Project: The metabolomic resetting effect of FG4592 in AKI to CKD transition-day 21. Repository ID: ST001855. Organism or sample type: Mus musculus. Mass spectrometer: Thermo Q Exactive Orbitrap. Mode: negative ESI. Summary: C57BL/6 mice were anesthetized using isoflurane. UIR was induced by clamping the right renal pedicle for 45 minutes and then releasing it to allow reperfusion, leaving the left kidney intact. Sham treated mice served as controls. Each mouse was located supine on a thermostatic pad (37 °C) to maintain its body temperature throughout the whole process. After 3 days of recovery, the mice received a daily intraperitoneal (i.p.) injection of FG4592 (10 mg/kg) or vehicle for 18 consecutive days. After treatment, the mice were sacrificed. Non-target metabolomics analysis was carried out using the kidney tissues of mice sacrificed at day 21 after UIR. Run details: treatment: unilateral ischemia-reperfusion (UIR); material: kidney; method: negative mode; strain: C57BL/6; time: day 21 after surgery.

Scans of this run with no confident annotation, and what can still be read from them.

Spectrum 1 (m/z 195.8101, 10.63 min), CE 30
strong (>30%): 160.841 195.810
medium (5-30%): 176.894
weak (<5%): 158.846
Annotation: Reads as inorganic or metal-containing ion. (p = 0.80)

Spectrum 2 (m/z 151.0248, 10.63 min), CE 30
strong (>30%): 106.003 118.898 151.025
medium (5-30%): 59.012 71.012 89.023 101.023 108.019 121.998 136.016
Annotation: Precursor loses CH3NO to 106.003. Fragments with one fitting formula: 89.023 C3H5O3-, 71.012 C3H3O2-, 59.012 C2H3O2-. The spectrum may be mixed.

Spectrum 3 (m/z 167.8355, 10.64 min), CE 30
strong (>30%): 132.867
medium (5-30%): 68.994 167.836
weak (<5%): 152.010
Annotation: Reads as inorganic or metal-containing ion. (p = 0.80)

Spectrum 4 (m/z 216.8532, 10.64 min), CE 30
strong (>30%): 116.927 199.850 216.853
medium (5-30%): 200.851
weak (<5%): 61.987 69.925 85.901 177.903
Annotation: Reads as inorganic or metal-containing ion. (p = 0.80)

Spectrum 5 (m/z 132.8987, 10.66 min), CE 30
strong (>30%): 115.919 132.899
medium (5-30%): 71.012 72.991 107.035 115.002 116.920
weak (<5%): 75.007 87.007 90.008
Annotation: No annotation. The spectrum may be mixed.

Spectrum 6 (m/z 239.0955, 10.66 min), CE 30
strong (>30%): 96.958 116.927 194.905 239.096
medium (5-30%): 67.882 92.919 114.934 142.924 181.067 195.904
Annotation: Best ion formula, uncertain: C9H19O5S-. Another ion of the same compound would help confirm this.

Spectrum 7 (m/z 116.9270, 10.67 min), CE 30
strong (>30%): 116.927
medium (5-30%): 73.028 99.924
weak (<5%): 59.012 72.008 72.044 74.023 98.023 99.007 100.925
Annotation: No annotation.

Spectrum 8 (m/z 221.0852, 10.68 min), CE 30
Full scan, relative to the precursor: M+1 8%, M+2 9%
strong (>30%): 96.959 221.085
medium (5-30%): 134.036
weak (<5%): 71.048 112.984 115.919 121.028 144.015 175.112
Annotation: C9H17O4S-; most likely C9H18O4S as [M-H]-. No structure assigned. This scan alone may not settle the call. (p = 0.84).
Peak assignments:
71.048 C4H7O- (C5H10O3S lost)
96.959 HO4S- (C9H16 lost)
121.028 C7H5O2- (C2H12O2S lost)
221.085 C9H17O4S- (precursor)

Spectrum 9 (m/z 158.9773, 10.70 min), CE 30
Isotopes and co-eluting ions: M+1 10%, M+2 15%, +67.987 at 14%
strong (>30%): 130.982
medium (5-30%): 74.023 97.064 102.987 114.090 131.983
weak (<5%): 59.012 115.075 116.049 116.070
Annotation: Reads as magnesium adduct ion (MgC3H3O6-). This scan alone may not settle the call. (p = 0.84)

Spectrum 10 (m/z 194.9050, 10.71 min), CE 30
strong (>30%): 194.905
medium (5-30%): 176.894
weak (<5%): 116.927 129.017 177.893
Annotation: Reads as inorganic or metal-containing ion. (p = 0.80)

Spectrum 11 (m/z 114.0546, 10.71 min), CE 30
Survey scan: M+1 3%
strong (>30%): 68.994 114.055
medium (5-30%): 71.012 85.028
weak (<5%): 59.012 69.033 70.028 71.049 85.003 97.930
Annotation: C5H8NO2-; most likely C5H9NO2 as [M-H]-. No structure assigned.

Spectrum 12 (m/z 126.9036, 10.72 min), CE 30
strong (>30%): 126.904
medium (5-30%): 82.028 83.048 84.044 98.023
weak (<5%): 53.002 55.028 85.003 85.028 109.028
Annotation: Unassigned. The spectrum may be mixed.

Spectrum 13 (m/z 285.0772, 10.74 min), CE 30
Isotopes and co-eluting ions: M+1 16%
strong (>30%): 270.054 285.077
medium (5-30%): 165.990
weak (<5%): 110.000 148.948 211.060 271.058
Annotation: Reads as iron adduct ion (FeC13H20NONa-). (p = 0.64)

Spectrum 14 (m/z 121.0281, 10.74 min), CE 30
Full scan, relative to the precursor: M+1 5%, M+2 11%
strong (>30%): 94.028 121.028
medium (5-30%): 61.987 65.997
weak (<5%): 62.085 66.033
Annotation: Best ion formula, uncertain: C7H5O2-.

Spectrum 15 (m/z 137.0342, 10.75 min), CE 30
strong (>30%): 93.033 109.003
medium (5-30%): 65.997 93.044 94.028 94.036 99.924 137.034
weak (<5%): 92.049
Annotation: C6H5N2O2-; most likely C6H6N2O2 as [M-H]-. No structure assigned. The spectrum may be mixed.
